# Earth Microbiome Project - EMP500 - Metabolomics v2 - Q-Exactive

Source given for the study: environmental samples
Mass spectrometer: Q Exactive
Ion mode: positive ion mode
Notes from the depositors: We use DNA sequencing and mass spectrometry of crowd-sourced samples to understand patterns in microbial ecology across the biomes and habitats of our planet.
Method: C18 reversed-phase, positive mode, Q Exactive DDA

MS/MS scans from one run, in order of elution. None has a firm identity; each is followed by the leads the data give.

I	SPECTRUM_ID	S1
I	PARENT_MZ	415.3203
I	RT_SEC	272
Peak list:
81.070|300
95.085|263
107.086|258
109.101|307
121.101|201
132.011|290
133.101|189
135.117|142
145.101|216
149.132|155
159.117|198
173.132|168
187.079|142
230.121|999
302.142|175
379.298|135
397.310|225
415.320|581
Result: Neutral losses: H2O to 397.310, 2 H2O to 379.298. Assigned ions: 109.101 C8H13+, 107.086 C8H11+, 95.085 C7H11+, 81.070 C6H9+. Composition C27H43O3+; not identified further. Likely class: Steroids and steroid derivatives. Estimated probability 0.99.

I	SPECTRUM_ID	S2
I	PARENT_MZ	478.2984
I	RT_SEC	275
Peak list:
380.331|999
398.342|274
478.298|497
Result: Neutral losses: SO3 to 398.342. Fragment formulas: 398.342 C27H44NO+, 380.331 C27H42N+. Best ion formula, uncertain: C27H44NO4S+. Estimated probability 0.86.

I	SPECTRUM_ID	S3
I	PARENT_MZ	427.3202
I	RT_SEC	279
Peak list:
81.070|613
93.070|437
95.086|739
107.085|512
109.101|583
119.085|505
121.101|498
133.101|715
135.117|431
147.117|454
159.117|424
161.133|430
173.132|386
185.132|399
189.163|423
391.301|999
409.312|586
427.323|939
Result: Peaks explained: 119.085 C9H11+, 109.101 C8H13+, 107.085 C8H11+, 95.086 C7H11+, 93.070 C7H9+, 81.070 C6H9+. Best ion formula, uncertain: C28H43O3+. Estimated probability 0.76.

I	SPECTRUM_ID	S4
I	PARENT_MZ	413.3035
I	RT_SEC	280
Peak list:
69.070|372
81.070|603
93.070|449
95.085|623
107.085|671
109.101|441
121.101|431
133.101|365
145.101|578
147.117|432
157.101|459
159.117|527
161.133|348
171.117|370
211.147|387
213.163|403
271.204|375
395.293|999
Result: Neutral losses: H2O to 395.293. Main product ions: 159.117 C12H15+, 107.085 C8H11+, 95.085 C7H11+, 81.070 C6H9+. Composition C27H41O3+; not identified further. Likely class: Steroids and steroid derivatives. Estimated probability 1.00.

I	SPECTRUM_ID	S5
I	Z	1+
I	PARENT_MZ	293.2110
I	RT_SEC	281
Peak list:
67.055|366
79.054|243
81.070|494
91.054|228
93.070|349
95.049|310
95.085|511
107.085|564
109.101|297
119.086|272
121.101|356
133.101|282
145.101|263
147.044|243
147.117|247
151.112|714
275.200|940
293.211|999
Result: Neutral losses: H2O to 275.200. Fragments: 275.200 C18H27O2+, 151.112 C10H15O+, 107.085 C8H11+, 95.085 C7H11+, 81.070 C6H9+, 67.055 C5H7+. A weak lead: FA 18:4;O, C18H28O3, [M+H]+. Estimated probability 0.58.

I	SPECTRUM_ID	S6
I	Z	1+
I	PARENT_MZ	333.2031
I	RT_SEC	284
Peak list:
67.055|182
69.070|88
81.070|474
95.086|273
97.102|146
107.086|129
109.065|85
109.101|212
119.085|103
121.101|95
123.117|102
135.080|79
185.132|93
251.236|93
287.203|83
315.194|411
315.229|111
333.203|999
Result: Best ion formula, uncertain: C18H30NaO4+. This scan alone may not settle the call. Estimated probability 0.85.

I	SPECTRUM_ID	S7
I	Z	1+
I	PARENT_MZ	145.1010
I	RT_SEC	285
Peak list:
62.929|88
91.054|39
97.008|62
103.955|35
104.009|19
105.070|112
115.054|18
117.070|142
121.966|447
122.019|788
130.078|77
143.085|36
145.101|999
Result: Neutral losses: C2H4 to 117.070. Composition C11H13+; not identified further. This scan alone may not settle the call.

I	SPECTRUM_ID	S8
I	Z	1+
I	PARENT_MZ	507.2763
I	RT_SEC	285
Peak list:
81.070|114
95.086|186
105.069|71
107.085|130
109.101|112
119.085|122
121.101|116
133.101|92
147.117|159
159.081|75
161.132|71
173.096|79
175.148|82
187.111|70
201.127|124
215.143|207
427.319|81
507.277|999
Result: Best ion formula, uncertain: C32H35N4O2+. This scan alone may not settle the call. Estimated probability 0.59.

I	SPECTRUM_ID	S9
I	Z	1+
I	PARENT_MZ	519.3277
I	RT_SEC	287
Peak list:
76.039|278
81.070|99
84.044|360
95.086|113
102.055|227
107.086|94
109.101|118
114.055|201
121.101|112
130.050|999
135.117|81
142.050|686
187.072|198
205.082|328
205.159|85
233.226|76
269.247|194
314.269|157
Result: Main product ions: 205.082 C7H13N2O5+, 142.050 C6H8NO3+, 130.050 C5H8NO3+, 102.055 C4H8NO2+, 84.044 C4H6NO+, 76.039 C2H6NO2+. Best ion formula, uncertain: C25H47N2O9+. Estimated probability 0.76.

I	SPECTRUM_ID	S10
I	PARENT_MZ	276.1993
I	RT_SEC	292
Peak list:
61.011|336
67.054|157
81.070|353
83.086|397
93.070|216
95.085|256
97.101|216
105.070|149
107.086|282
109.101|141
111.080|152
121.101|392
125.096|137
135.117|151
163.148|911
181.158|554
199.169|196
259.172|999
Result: Neutral losses: NH3 to 259.172. Formula candidates: C14H30NO2S+ (score 0.87, explains 100%). The first would be C14H29NO2S as [M+H]+. If C14H30NO2S+: fragment formulas: 259.172 C14H27O2S+, 181.158 C12H21O+, 163.148 C12H19+. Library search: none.

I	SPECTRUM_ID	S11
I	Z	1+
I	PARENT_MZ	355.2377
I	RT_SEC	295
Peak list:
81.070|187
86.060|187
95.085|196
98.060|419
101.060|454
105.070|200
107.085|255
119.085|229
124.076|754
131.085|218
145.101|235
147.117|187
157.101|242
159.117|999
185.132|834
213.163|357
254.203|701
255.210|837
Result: Best ion formula, uncertain: C22H31N2O2+. This scan alone may not settle the call. Estimated probability 0.80.

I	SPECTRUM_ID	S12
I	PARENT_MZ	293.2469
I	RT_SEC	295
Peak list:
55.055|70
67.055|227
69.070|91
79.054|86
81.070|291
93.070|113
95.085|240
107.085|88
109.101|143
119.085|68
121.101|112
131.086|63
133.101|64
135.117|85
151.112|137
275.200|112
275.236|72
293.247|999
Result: Neutral losses: H2O to 275.236. Fragments: 95.085 C7H11+, 81.070 C6H9+, 67.055 C5H7+. A weak lead: FA 18:3 methyl ester, C19H32O2, [M+H]+. Estimated probability 0.57.

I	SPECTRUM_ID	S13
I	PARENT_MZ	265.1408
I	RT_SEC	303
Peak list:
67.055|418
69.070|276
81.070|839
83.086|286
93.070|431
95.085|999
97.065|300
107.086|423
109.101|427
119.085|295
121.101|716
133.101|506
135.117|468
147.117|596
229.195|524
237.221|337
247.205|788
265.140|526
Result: Best ion formula, uncertain: C13H22NaO4+. Estimated probability 0.65.

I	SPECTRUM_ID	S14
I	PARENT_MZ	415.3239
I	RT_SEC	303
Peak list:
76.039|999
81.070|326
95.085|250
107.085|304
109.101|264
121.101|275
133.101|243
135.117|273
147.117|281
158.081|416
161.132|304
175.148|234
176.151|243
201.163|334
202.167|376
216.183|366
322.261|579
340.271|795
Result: Small ions: 161.132 C12H17+, 158.081 C7H12NO3+, 109.101 C8H13+, 107.085 C8H11+, 95.085 C7H11+, 81.070 C6H9+, 76.039 C2H6NO2+. Formula: undetermined. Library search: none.

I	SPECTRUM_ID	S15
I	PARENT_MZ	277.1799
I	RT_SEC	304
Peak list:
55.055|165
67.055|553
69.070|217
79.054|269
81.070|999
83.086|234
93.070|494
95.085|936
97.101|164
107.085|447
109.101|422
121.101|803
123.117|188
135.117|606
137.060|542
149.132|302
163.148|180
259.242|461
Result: Composition C17H25O3+; not identified further. This scan alone may not settle the call. Estimated probability 0.97.
Candidates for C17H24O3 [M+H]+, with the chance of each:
  shogaol, CCCCCC=CC(=O)CCc1ccc(O)c(OC)c1 0.28
  other 0.72
